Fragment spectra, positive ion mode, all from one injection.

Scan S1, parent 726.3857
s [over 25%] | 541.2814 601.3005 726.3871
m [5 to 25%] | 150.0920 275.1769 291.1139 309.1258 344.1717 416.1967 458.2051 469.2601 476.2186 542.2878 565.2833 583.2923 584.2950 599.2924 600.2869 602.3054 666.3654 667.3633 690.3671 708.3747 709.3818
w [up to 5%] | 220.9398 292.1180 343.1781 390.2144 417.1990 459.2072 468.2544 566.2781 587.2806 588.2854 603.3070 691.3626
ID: Losses from the precursor: H2O to 708.3747, C2H4O2 to 666.3654. By mass alone: 150.0920 C9H12NO+. Formula: undetermined. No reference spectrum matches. Observed at 5.2 min.

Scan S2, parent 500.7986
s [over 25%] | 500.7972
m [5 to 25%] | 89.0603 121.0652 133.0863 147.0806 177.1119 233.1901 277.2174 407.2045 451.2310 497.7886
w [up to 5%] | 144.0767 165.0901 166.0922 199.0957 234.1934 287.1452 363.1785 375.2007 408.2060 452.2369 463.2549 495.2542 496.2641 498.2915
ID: By mass alone: 144.0767 C5H10N3O2+, 133.0863 C6H13O3+, 121.0652 C8H9O+, 89.0603 C4H9O2+. Formula: undetermined. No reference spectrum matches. Observed at 6.6 min.

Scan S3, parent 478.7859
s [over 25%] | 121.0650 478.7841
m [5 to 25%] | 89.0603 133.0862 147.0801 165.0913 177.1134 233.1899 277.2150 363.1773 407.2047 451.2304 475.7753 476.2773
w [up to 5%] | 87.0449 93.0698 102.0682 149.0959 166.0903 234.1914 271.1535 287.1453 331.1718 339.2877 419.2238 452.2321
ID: By mass alone: 165.0913 C10H13O2+, 149.0959 C10H13O+, 133.0862 C6H13O3+, 121.0650 C8H9O+, 93.0698 C7H9+, 89.0603 C4H9O2+. Formula: undetermined. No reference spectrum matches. Observed at 6.6 min.

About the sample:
Species: Homo sapiens
MS platform: maXis
Preparation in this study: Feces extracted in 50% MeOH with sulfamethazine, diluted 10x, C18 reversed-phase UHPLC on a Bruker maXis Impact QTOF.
Material: feces
Treatment: with buffer
Clinical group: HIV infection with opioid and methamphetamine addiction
Extract: 50% methanol
Method: C18 RP-UHPLC, Bruker maXis Impact
Data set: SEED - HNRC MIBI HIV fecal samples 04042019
